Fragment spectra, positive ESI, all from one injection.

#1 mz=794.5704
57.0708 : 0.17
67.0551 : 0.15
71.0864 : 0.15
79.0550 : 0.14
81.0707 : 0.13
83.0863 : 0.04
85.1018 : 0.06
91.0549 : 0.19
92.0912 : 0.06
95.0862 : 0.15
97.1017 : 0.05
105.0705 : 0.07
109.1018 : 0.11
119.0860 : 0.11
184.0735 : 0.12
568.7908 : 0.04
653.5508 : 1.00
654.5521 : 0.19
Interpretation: Composition C45H81NO8P+; not identified further. Likely class: Glycerophospholipids. Retention 630 s.
Fragment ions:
- m/z 57.0708 C4H9+
- m/z 67.0551 C5H7+
- m/z 71.0864 C5H11+
- m/z 79.0550 C6H7+
- m/z 81.0707 C6H9+
- m/z 83.0863 C6H11+
- m/z 85.1018 C6H13+
- m/z 91.0549 C7H7+
- m/z 95.0862 C7H11+
- m/z 97.1017 C7H13+
- m/z 105.0705 C8H9+
- m/z 109.1018 C8H13+
- m/z 119.0860 C9H11+
- m/z 184.0735 C5H15NO4P+

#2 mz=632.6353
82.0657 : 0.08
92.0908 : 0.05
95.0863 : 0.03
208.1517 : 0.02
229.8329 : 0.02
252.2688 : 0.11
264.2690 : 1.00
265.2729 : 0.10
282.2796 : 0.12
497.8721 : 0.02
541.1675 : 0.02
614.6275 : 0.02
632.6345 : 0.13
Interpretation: Composition C42H82NO2+; not identified further. Retention 720 s.

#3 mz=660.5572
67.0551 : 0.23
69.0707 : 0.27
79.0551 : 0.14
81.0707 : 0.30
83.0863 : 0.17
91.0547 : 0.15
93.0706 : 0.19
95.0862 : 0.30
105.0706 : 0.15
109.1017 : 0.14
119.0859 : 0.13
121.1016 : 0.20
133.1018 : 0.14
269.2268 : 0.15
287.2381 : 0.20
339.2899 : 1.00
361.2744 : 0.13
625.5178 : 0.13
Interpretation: Composition C41H74NO5+; not identified further. Likely class: Glycerolipids. Retention 636 s.
Fragment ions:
- m/z 67.0551 C5H7+
- m/z 69.0707 C5H9+
- m/z 79.0551 C6H7+
- m/z 81.0707 C6H9+
- m/z 83.0863 C6H11+
- m/z 91.0547 C7H7+
- m/z 93.0706 C7H9+
- m/z 95.0862 C7H11+
- m/z 105.0706 C8H9+
- m/z 109.1017 C8H13+
- m/z 119.0859 C9H11+
- m/z 121.1016 C9H13+
- m/z 133.1018 C10H13+
- m/z 269.2268 C20H29+
- m/z 287.2381 C20H31O+
- m/z 361.2744 C23H37O3+

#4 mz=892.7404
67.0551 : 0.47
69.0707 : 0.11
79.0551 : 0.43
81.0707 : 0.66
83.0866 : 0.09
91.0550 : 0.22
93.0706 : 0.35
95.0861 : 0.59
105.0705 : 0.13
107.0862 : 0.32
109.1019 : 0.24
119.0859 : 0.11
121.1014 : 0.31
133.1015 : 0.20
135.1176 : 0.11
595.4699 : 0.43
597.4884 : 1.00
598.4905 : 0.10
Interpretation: Composition C57H98NO6+; not identified further. Likely class: Glycerolipids. A better scan would help confirm this. Retention 734 s.
Fragment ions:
- m/z 67.0551 C5H7+
- m/z 69.0707 C5H9+
- m/z 79.0551 C6H7+
- m/z 81.0707 C6H9+
- m/z 83.0866 C6H11+
- m/z 91.0550 C7H7+
- m/z 93.0706 C7H9+
- m/z 95.0861 C7H11+
- m/z 105.0705 C8H9+
- m/z 107.0862 C8H11+
- m/z 109.1019 C8H13+
- m/z 119.0859 C9H11+
- m/z 121.1014 C9H13+
- m/z 133.1015 C10H13+
- m/z 135.1176 C10H15+

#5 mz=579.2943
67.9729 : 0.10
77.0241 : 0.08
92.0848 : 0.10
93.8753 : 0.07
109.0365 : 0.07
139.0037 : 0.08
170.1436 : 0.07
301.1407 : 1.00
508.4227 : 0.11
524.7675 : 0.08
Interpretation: Ion formula probably C32H44NaO8+. Retention 739 s.

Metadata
Source: Homo sapiens
Sample: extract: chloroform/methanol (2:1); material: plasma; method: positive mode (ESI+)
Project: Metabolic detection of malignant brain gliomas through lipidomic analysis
